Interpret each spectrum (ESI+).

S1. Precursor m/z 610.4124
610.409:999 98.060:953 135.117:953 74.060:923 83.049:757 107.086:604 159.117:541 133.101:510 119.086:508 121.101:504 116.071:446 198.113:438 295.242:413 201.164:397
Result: By mass alone: 119.086 C9H11+, 107.086 C8H11+, 98.060 C5H8NO+, 83.049 C5H7O+, 74.060 C3H8NO+. Tentative formulas, best first: C37H56NO6+ 0.15. Eluted at 6.6 min.

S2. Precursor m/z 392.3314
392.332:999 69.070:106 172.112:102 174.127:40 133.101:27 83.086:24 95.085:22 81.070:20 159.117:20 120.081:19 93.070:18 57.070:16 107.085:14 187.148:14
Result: By mass alone: 172.112 C12H14N+, 95.085 C7H11+, 83.086 C6H11+, 81.070 C6H9+, 69.070 C5H9+. Eluted at 8.1 min.

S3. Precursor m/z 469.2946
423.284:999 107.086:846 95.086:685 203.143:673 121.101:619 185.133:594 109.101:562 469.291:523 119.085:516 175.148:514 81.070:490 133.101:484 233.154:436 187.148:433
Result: By mass alone: 119.085 C9H11+, 109.101 C8H13+, 107.086 C8H11+, 95.086 C7H11+, 81.070 C6H9+. Eluted at 6.0 min.

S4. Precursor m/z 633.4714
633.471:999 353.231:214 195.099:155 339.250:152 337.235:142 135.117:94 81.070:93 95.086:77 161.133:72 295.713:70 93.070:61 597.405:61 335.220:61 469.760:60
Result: Ion formula probably C36H66NaO7+. The call may need more than this one scan. (p = 0.57). Eluted at 8.3 min.

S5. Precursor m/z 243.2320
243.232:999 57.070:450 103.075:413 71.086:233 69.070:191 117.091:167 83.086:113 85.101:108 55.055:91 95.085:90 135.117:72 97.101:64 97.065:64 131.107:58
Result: Peaks explained: 103.075 C5H11O2+, 71.086 C5H11+, 57.070 C4H9+. Likely formula C15H30O2 ([M+H]+, ion C15H31O2+). Likely class: Fatty Acyls. (p = 0.98). Eluted at 8.7 min.
Structure candidates for C15H30O2 [M+H]+, most likely first: Pentadecanoic acid, CCCCCCCCCCCCCCC(=O)O, p=0.12; Methyl tetradecanoate, CCCCCCCCCCCCCC(=O)OC, p=0.04; not listed, p=0.84

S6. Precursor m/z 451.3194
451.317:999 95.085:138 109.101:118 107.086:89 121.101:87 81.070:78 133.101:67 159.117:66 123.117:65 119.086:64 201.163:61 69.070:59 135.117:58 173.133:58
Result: By mass alone: 119.086 C9H11+, 109.101 C8H13+, 107.086 C8H11+, 95.085 C7H11+, 81.070 C6H9+. Eluted at 7.4 min.

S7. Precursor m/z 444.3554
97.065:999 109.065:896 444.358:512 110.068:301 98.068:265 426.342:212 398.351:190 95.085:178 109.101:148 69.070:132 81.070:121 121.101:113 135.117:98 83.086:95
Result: Neutral losses: CH2O2 to 398.351. Ion formula probably C29H47O3+. What was isolated is the M+1 isotope of that ion. (p = 0.72). Eluted at 8.1 min.

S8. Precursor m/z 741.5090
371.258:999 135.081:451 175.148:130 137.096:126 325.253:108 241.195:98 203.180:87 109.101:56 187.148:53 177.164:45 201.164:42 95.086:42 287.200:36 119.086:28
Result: Likely 3-oxochola-4,6-dien-24-oate, CC(CCC(=O)O)C1CCC2C3C=CC4=CC(=O)CCC4(C)C3CCC12C (C24H34O3, [2M+H]+). Another ion of the same compound would help confirm this. (p = 0.72). Eluted at 6.3 min.

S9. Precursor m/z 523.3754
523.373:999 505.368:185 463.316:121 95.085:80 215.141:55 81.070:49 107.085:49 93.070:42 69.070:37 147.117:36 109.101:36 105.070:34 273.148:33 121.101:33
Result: By mass alone: 107.085 C8H11+, 95.085 C7H11+, 93.070 C7H9+, 81.070 C6H9+, 69.070 C5H9+. Eluted at 7.7 min.

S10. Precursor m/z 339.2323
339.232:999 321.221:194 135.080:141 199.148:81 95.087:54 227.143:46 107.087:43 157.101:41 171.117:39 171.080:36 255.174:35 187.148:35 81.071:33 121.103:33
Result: Neutral losses: H2O to 321.221. Main product ions: 321.221 C23H29O+, 255.174 C18H23O+, 227.143 C16H19O+, 199.148 C15H19+, 171.117 C13H15+, 171.080 C12H11O+. Ion formula probably C23H31O2+. (p = 0.80). Eluted at 5.9 min.
Structure candidates, most likely first: C=C(C)C=C1CC2(C)C(=CCC3C4CCC(=O)C4(C)CCC32)CC1=O as [M+H]+, p=0.07; Rostafuroxin, CC12CCC(O)CC1CCC1C2CCC2(C)C(O)(c3ccoc3)CCC12O as [M+H-2H2O]+, p=0.07; C=CC(=C)C1C(=O)C(=O)C2C3CC=C4CCCCC4(C)C3CCC12C as [M+H]+, p=0.05; not listed, p=0.81

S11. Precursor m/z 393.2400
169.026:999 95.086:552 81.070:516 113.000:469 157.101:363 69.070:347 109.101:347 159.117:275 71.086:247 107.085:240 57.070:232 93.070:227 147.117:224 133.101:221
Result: Ion formula probably C24H34NaO3+. Another ion of the same compound would help confirm this. (p = 0.62). Eluted at 6.3 min.

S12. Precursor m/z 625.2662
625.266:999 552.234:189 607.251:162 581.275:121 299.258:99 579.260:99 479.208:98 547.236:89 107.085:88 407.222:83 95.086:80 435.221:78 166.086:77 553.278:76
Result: Neutral losses: CO2 to 581.275, CH2O2 to 579.260, C6H10O4 to 479.208. Fragment formulas: 581.275 C34H37N4O5+, 579.260 C34H35N4O5+. Ion formula probably C35H37N4O7+. (p = 0.55). Eluted at 6.7 min.

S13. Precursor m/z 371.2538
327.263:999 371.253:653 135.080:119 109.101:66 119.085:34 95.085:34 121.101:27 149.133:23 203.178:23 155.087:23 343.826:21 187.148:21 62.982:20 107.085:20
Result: Neutral losses: CO2 to 327.263. Tentative formulas, best first: C19H35N2O5+ 0.85. If right, neutral C19H34N2O5, [M+H]+. Under C19H35N2O5+: fragments: 327.263 C18H35N2O3+, 109.101 C8H13+. Eluted at 8.5 min.

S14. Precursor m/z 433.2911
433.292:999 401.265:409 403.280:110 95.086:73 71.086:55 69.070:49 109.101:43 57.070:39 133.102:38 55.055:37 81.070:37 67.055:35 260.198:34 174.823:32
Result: Neutral losses: CH2O to 403.280, CH4O to 401.265. Tentative formulas, best first: C21H41N2O7+ 0.73. If right, neutral C21H40N2O7, [M+H]+. Under C21H41N2O7+: fragment formulas: 403.280 C20H39N2O6+, 401.265 C20H37N2O6+, 109.101 C8H13+, 95.086 C7H11+, 71.086 C5H11+, 69.070 C5H9+. Eluted at 8.6 min.

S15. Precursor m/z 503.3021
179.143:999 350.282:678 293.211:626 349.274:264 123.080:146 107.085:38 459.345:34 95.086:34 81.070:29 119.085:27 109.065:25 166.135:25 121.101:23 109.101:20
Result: Tentative formulas, best first: C29H43O7+ 0.17. Eluted at 7.7 min.

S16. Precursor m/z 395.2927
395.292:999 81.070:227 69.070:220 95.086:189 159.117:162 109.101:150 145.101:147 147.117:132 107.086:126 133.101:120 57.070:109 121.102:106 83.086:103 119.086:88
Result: By mass alone: 109.101 C8H13+, 107.086 C8H11+, 95.086 C7H11+, 81.070 C6H9+, 69.070 C5H9+. Eluted at 8.1 min.

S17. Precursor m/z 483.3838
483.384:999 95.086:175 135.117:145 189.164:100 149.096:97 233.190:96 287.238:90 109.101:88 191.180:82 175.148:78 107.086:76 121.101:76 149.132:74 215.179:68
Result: The ion is C32H51O3+. Likely class: Prenol lipids. A better scan would help confirm this. (p = 0.94). Eluted at 9.5 min.

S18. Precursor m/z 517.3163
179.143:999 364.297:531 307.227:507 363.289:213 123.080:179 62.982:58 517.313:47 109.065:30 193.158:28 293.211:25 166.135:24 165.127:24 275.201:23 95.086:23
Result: Fragment formulas: 363.289 C23H39O3+, 307.227 C19H31O3+, 179.143 C12H19O+. Ion formula probably C30H45O7+. (p = 0.86). Eluted at 8.6 min.

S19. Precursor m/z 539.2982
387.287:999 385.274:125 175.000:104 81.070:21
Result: Ion formula probably C30H44NaO7+. Another ion of the same compound would help confirm this. (p = 0.83). Eluted at 8.5 min.

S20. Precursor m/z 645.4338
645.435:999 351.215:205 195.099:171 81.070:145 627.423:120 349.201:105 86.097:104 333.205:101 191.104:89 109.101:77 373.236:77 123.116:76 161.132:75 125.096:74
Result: Neutral losses: H2O to 627.423. By mass alone: 125.096 C8H13O+, 86.097 C5H12N+, 81.070 C6H9+. Possible markers: 86.097 (leucine or isoleucine immonium). Eluted at 7.4 min.

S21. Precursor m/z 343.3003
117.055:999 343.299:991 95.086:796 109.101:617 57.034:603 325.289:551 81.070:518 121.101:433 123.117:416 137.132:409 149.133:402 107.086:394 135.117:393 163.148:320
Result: Neutral losses: H2O to 325.289. Peaks explained: 325.289 C24H37+, 109.101 C8H13+, 95.086 C7H11+, 57.034 C3H5O+. The ion is C24H39O+. Likely class: Steroids and steroid derivatives. (p = 1.00). Eluted at 7.0 min.

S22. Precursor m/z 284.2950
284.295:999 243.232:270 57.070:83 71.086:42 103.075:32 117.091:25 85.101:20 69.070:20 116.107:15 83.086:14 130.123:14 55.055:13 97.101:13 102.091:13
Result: Assigned ions: 116.107 C6H14NO+, 85.101 C6H13+, 83.086 C6H11+, 71.086 C5H11+, 69.070 C5H9+, 57.070 C4H9+. Ion formula probably C18H38NO+. Eluted at 8.6 min.

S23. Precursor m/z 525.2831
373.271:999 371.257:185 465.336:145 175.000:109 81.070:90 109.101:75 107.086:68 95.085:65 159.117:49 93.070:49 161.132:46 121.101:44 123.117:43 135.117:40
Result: By mass alone: 109.101 C8H13+, 107.086 C8H11+, 95.085 C7H11+, 81.070 C6H9+. Tentative formulas, best first: C29H42NaO7+ 0.21. Eluted at 7.7 min.

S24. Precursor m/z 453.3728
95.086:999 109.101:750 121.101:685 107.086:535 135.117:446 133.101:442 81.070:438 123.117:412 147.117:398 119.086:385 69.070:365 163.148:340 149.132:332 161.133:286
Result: The ion is C31H49O2+. A better scan would help confirm this. (p = 0.98). Eluted at 8.4 min.

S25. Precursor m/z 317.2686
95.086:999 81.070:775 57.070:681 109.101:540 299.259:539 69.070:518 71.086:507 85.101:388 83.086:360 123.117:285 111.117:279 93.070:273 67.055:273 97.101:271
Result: Assigned ions: 109.101 C8H13+, 95.086 C7H11+, 81.070 C6H9+, 71.086 C5H11+, 69.070 C5H9+, 57.070 C4H9+. Likely the lipid MG 15:0 (C18H36O4, [M+H]+). (p = 0.86). Eluted at 7.2 min.

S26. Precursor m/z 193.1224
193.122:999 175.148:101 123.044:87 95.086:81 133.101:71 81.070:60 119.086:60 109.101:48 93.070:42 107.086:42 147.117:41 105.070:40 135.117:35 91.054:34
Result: Fragment formulas: 123.044 C7H7O2+, 95.086 C7H11+. The ion is C12H17O2+. (p = 1.00). Eluted at 7.2 min.

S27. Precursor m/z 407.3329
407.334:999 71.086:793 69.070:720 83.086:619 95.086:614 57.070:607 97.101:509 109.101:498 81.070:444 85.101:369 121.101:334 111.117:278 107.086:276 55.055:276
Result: By mass alone: 95.086 C7H11+, 83.086 C6H11+, 71.086 C5H11+, 69.070 C5H9+, 57.070 C4H9+. Eluted at 6.6 min.

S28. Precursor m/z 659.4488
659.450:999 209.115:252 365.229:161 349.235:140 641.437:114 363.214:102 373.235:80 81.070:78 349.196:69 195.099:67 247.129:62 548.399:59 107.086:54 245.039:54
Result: Neutral losses: H2O to 641.437. Likely formula C37H64O8 ([M+Na]+, ion C37H64NaO8+). Another ion of the same compound would help confirm this. (p = 0.74). Eluted at 8.1 min.

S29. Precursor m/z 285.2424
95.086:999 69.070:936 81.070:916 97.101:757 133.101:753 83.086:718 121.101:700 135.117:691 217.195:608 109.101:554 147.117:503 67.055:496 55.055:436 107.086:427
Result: Fragment formulas: 95.086 C7H11+, 81.070 C6H9+, 69.070 C5H9+. The ion is C17H33O3+. Likely class: Fatty Acyls. (p = 1.00). Eluted at 6.6 min.

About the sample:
Source given for the study: environmental samples
Acquired on: Q Exactive
This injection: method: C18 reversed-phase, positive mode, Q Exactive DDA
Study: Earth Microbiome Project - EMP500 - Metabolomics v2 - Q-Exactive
